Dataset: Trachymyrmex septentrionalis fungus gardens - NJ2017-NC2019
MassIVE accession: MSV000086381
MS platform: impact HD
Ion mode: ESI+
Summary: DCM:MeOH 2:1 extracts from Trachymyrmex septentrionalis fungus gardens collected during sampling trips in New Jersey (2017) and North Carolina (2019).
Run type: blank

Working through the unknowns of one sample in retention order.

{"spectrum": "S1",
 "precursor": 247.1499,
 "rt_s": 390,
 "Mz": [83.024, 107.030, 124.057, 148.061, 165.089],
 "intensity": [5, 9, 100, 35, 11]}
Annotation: Formula: undetermined. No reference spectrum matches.

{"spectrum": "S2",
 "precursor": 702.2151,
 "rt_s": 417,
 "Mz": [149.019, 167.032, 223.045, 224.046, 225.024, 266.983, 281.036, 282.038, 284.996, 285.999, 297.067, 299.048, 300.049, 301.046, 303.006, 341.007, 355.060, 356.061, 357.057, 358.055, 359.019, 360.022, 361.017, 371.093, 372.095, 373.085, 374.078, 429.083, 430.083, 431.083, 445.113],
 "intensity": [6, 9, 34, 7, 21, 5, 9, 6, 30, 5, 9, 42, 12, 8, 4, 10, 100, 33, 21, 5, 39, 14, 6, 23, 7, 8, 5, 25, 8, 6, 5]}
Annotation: Tentative formulas, best first: C30H35F3N3O13+ (100% of fragment height); C32H36N3O15+ (93% of fragment height). Top candidate: [M+H]+ of C30H34F3N3O13. If C30H35F3N3O13+: fragment formulas: 358.055 C6H14F2N3O12+, 225.024 C6H9O9+, 223.045 C7H11O8+, 167.032 C6H6F3O2+. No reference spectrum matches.

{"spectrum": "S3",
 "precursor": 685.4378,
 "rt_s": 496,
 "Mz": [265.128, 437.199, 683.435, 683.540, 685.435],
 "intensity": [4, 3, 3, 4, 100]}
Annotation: Composition C42H63NaO4P+; not identified further. Another ion of the same compound would help confirm this.

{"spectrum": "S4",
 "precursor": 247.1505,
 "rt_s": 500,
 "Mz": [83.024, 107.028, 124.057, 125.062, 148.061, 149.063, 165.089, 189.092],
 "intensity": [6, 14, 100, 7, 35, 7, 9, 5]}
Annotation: Formula: undetermined. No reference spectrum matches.

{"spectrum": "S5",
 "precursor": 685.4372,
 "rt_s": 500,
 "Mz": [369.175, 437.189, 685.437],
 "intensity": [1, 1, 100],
 "ion": ["", "C26H30O4P+", "C42H63NaO4P+ (precursor)"]}
Annotation: Likely Tris(2,4-di-tert-butylphenyl)phosphate, CC(C)(C)c1ccc(OP(=O)(Oc2ccc(C(C)(C)C)cc2C(C)(C)C)Oc2ccc(C(C)(C)C)cc2C(C)(C)C)c(C(C)(C)C)c1 (C42H63O4P, [M+Na]+). Likely class: Organic phosphoric acids and derivatives. Another ion of the same compound would help confirm this.

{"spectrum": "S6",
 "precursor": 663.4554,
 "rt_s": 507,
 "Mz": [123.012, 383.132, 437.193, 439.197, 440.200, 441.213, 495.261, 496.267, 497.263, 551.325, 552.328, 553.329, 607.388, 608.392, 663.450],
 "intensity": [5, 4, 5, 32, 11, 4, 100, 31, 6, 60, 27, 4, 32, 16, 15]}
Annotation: Composition C42H64O4P+; not identified further. This scan alone may not settle the call.

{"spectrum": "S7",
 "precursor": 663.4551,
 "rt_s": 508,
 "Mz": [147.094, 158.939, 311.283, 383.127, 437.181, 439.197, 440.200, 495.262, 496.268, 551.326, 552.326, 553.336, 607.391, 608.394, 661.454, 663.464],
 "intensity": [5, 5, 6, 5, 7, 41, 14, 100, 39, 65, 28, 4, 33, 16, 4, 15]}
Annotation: Composition C42H64O4P+; not identified further. This scan alone may not settle the call.

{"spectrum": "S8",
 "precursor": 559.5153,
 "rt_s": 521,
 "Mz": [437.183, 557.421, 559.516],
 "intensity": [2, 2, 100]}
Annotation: Likely inorganic or metal-containing ion. This scan alone may not settle the call.

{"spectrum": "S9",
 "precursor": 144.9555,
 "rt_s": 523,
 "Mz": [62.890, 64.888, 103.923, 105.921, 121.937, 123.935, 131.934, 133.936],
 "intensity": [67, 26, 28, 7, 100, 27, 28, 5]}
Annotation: Likely inorganic or metal-containing ion.

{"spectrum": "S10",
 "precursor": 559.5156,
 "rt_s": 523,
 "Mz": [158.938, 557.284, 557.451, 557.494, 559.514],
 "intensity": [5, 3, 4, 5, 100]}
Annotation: Likely inorganic or metal-containing ion. This scan alone may not settle the call.

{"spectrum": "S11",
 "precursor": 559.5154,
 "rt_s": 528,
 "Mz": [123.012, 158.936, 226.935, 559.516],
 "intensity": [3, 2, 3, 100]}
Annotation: Likely inorganic or metal-containing ion. This scan alone may not settle the call.

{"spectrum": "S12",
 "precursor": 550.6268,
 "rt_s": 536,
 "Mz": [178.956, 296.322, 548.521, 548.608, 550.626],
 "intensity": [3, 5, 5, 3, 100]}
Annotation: Likely inorganic or metal-containing ion.

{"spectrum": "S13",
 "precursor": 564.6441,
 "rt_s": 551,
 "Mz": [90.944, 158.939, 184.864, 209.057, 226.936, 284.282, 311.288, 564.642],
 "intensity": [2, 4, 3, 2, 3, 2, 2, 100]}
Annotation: Likely inorganic or metal-containing ion.

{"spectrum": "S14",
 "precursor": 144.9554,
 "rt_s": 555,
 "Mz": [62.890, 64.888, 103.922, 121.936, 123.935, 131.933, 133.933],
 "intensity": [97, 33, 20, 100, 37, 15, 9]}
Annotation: Likely inorganic or metal-containing ion.
